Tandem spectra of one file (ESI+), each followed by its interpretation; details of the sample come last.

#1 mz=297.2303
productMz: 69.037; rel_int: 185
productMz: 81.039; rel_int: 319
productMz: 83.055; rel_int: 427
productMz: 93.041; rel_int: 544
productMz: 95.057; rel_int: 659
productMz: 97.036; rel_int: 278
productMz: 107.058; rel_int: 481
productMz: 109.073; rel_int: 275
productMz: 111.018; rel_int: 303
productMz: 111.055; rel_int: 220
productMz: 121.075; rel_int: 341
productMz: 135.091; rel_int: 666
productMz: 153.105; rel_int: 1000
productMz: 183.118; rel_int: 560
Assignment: Fragments with one fitting formula: 135.091 C8H11N2+. No confident formula. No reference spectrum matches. tR 5.4 min.

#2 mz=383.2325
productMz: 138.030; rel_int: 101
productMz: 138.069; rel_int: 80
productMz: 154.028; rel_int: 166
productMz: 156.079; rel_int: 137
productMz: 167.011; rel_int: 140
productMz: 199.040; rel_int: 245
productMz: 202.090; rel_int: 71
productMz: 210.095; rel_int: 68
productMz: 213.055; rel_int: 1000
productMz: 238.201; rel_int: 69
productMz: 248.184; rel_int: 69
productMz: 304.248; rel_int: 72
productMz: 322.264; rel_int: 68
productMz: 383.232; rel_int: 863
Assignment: Fragments with one fitting formula: 138.030 C5H4N3O2+. No confident formula. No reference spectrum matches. tR 5.4 min.

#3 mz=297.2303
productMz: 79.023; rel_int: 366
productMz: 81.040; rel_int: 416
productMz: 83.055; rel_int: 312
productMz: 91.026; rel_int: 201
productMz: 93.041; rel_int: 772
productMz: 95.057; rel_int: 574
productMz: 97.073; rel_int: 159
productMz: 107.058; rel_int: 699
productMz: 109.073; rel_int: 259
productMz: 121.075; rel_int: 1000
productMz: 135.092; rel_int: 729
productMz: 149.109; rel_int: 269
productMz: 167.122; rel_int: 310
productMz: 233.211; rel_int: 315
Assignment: No confident formula. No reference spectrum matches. tR 5.4 min.

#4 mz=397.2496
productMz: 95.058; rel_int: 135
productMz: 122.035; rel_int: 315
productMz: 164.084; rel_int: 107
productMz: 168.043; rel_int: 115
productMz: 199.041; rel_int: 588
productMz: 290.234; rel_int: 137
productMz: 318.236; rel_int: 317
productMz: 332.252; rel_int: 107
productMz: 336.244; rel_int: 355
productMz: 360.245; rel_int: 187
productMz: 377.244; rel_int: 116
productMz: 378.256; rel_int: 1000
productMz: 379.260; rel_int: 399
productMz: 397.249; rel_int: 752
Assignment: Ion formula probably C24H33N2O3+. tR 5.5 min.

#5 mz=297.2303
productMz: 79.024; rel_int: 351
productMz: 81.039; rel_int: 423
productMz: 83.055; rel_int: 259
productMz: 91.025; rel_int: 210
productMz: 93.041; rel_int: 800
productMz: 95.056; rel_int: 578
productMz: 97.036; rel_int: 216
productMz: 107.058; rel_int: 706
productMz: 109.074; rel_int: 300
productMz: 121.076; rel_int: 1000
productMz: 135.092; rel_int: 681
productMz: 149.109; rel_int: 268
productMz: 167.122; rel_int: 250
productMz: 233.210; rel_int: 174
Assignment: Fragments with one fitting formula: 135.092 C8H11N2+, 121.076 C7H9N2+. No confident formula. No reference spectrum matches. tR 5.5 min.

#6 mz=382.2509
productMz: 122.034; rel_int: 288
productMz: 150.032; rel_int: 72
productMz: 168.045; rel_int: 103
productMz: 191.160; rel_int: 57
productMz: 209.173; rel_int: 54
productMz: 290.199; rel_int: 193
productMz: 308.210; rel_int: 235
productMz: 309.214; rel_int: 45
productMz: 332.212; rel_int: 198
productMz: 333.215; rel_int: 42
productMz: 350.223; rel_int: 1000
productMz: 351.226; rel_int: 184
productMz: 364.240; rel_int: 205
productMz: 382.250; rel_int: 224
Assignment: Neutral losses: H2O to 364.240, CH4O to 350.223. Fragments with one fitting formula: 122.034 C5H4N3O+. Tentative formulas, best first: C23H32N3O2+ (57% of fragment height). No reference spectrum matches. tR 5.6 min.

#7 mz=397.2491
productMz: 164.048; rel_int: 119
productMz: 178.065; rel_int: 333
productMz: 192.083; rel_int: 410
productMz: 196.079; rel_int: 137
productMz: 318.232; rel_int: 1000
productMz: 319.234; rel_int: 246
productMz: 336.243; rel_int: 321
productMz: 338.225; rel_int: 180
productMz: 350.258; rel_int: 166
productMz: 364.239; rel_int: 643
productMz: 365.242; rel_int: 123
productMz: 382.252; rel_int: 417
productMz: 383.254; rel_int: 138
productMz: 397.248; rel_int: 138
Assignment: Ion formula probably C24H33N2O3+. Much of the strong signal is not assigned to this ion. tR 5.6 min.

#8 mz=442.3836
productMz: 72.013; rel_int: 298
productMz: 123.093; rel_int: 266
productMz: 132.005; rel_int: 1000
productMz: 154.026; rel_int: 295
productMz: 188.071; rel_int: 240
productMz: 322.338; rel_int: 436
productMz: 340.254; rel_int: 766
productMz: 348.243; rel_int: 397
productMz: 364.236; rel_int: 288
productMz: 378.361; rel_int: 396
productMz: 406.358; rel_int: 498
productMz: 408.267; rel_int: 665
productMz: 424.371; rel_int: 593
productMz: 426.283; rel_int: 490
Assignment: Neutral losses: H2O to 424.371. No confident formula. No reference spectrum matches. tR 5.8 min.

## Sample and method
Source: Ramaria cystidiophora var. citronella
Mass spectrometer: impact HD
Material: mushroom fruiting body tissue
Extract: methanol
Setting: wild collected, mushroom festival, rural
Title: Mount Pisgah Mushrooms 2019 Samples
Keywords: Mushrooms, Mount Pisgah
